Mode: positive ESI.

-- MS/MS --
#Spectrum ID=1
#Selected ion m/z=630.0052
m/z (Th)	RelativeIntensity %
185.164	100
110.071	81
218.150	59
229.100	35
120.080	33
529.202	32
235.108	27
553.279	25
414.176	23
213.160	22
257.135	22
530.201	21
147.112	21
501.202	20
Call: Small ions: 120.080 C8H10N+. Often a marker: 120.080 (phenylalanine immonium); isomers are possible. RT 5.9 min.

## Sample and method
Organism or sample type: Mus musculus
Mass spectrometer: maXis
Study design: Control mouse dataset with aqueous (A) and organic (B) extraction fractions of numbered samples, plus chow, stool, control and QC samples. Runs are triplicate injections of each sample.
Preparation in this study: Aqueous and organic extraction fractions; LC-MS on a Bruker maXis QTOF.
Extract: aqueous
Project: Mouse dataset
Keywords: Mouse
